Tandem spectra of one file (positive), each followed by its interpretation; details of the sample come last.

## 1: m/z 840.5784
840.5693 / 100 [C46H83NO10P+ (precursor)],
184.0723 / 15 [C5H15NO4P+],
822.5570 / 11,
580.4284 / 4,
740.4766 / 1,
804.5471 / 1,
450.3469 / 1,
837.8688 / 1
Annotation: Ion formula probably C46H83NO10P+. Class: Glycerophospholipids. This scan alone may not settle the call. (p = 0.80). Retention time: 248 s.

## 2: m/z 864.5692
864.5689 / 100 [C46H84NNaO10P+ (precursor)],
575.4998 / 33 [C35H68NaO4+],
805.4968 / 19 [C43H75NaO10P+ (C3H9N lost)],
852.5474 / 10,
681.5033 / 7,
835.5345 / 4 [C44H79NNaO10P+•],
798.5637 / 4,
852.5045 / 3,
834.5931 / 2,
806.5582 / 2,
184.0738 / 1,
363.2862 / 1,
804.5450 / 1,
852.4628 / 1,
861.7889 / 1,
389.3018 / 1,
724.5340 / 1
Annotation: Probably PC 38:4;O2, C46H84NO10P, as [M+Na]+. (p = 0.73). Retention time: 317 s.

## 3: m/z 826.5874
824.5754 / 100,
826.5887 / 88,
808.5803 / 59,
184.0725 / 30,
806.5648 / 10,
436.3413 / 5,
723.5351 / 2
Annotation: Tentatively the lipid PC 38:5;O (C46H82NO9P, [M+H]+). The selected precursor is its M+2 isotope peak. (p = 0.53). Retention time: 321 s.

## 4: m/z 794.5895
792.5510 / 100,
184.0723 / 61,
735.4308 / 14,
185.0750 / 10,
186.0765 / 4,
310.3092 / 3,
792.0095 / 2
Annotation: Ion formula probably C42H85NO10P+. Retention time: 352 s.

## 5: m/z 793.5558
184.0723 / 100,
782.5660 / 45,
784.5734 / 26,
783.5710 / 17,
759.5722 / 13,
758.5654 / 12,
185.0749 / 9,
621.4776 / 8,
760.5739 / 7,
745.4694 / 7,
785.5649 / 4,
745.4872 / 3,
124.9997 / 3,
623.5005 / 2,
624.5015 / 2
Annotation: Ion formula probably C45H79NO8P+. The selected precursor is its M+1 isotope peak. Retention time: 378 s.

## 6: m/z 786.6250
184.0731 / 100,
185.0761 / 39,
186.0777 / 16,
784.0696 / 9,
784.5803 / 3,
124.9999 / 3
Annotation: Ion formula probably C45H87NO7P+. Retention time: 387 s.

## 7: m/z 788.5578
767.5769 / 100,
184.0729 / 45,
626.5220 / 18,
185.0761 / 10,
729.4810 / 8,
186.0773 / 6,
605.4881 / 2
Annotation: Ion formula C44H80NNaO7P+; adduct and structure open. This ion alone may not settle the call. Retention time: 397 s.

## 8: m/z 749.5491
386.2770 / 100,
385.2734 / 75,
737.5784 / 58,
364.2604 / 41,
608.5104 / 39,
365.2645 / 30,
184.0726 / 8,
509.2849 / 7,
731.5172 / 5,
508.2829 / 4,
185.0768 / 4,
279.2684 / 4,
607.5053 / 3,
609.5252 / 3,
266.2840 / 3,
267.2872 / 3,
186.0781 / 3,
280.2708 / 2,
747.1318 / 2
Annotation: Ion formula probably C44H78O7P+. This ion alone may not settle the call. Retention time: 400 s.

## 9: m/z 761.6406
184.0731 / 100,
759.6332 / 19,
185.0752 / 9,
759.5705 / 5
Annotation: Probably SM 38:1;O2, C43H87N2O6P, as [M+H]+. The selected precursor is its M+2 isotope peak. (p = 0.70). Retention time: 435 s.

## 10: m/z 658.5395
337.2726 / 100 [C21H37O3+],
658.5371 / 92 [C41H72NO5+ (precursor)],
641.5105 / 36 [C41H69O5+ (NH3 lost)],
361.2723 / 16 [C23H37O3+],
623.5008 / 14 [C41H67O4+ (H2O + NH3 lost)],
287.2352 / 10,
269.2257 / 6 [C20H29+],
203.1782 / 4,
339.2887 / 3
Annotation: Ion formula probably C41H72NO5+. Retention time: 438 s.

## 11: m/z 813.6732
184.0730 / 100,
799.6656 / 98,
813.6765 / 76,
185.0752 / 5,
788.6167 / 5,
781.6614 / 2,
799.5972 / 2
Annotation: Probably SM 42:3;O2, C47H91N2O6P, as [M+H]+. The selected precursor is its M+2 isotope peak. (p = 0.74). Retention time: 456 s.

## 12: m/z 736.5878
369.3502 / 100 [C27H45+],
579.5298 / 51,
719.5584 / 35 [C47H75O5+ (NH3 lost)],
736.5853 / 35 [C47H78NO5+ (precursor)],
684.2001 / 24,
351.2156 / 19 [C20H31O5+],
694.5422 / 16 [C44H72NO5+ (C3H6 lost)],
333.2045 / 9 [C20H29O4+],
429.0878 / 5,
315.1917 / 4,
359.0267 / 4,
603.5342 / 4,
161.1324 / 3,
355.0684 / 3,
243.2076 / 3,
370.3558 / 3,
694.5901 / 2,
257.2269 / 2,
666.5966 / 2,
147.1147 / 2
Annotation: Ion C47H78NO5+, likely [M+NH4]+ of C47H74O5; structure open. Class: Steroids and steroid derivatives. (p = 0.87). Retention time: 487 s.

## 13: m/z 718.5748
701.5457 / 100 [C45H74NaO4+ (NH3 lost)],
333.2028 / 14 [C18H30NaO4+],
369.3494 / 9
Annotation: Ion formula probably C45H77NNaO4+. This ion alone may not settle the call. (p = 0.89). Retention time: 533 s.

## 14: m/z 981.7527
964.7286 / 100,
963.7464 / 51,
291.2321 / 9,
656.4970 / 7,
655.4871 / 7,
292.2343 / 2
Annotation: Precursor loses NH3 to 964.7286, H2O to 963.7464. Retention time: 583 s.

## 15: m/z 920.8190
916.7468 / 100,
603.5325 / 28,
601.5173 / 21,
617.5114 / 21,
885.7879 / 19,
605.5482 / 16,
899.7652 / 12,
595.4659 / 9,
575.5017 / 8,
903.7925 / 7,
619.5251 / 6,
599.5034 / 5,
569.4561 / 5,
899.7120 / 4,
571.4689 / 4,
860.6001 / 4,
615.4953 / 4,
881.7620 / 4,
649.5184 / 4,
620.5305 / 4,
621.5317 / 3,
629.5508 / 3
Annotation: Ion formula probably C57H108NO7+. The selected precursor is its M+2 isotope peak. Retention time: 586 s.

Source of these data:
Run type: pooled QC
Title: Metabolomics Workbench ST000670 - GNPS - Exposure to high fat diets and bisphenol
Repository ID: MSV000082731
